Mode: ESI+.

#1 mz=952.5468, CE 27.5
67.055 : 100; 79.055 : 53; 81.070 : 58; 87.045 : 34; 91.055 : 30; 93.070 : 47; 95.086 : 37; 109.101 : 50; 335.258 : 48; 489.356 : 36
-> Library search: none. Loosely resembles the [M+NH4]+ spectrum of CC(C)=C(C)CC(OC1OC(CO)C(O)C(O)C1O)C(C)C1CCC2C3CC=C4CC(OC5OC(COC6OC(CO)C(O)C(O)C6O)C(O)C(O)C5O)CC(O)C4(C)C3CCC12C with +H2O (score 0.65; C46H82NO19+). Formula: undetermined. Low-mass fragments fit 81.070 C6H9+, 79.055 C6H7+, 67.055 C5H7+.

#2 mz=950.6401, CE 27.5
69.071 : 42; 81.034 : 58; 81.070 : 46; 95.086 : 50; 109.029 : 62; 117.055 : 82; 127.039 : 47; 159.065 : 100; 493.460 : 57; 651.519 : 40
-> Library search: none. Formula: undetermined. Low-mass fragments fit 117.055 C5H9O3+, 109.029 C6H5O2+, 81.034 C5H5O+.

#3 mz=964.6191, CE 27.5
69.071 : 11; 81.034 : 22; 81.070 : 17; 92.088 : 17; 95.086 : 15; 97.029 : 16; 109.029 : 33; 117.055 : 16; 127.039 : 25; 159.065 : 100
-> Fragment formulas: 159.065 C7H11O4+, 127.039 C6H7O3+, 109.029 C6H5O2+, 81.034 C5H5O+. Likely formula C49H86O17 ([M+NH4]+, ion C49H90NO17+).

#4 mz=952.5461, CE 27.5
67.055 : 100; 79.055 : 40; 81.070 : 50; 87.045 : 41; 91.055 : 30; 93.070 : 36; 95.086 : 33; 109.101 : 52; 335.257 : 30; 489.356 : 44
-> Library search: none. Formula: undetermined. Low-mass fragments fit 109.101 C8H13+, 81.070 C6H9+, 67.055 C5H7+.

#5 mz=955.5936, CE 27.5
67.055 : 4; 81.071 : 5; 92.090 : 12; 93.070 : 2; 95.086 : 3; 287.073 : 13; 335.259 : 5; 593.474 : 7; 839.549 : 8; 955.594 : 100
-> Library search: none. Formula: undetermined. Low-mass fragments fit 95.086 C7H11+, 81.071 C6H9+, 67.055 C5H7+.

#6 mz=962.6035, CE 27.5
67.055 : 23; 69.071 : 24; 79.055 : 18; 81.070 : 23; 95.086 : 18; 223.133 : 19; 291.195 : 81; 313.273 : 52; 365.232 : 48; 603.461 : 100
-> Fragments: 603.461 C37H63O6+, 313.273 C19H37O3+, 291.195 C18H27O3+. Best ion formula, uncertain: C49H88NO17+.

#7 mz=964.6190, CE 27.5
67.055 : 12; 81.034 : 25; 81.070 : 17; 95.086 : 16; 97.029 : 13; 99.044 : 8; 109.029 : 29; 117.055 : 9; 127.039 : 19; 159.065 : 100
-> Fragments: 159.065 C7H11O4+, 127.039 C6H7O3+, 109.029 C6H5O2+, 95.086 C7H11+, 81.070 C6H9+, 81.034 C5H5O+. Likely formula C49H86O17 ([M+NH4]+, ion C49H90NO17+).

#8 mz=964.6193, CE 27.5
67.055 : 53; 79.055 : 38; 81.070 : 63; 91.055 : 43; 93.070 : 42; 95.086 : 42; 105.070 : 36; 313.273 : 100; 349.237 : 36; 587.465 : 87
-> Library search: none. Formula: undetermined. Low-mass fragments fit 91.055 C7H7+, 81.070 C6H9+, 67.055 C5H7+. Possible markers: 91.055 (benzyl or tropylium).

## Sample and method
Organism listed for the study: Prunus persica
Instrument: Q Exactive
Study: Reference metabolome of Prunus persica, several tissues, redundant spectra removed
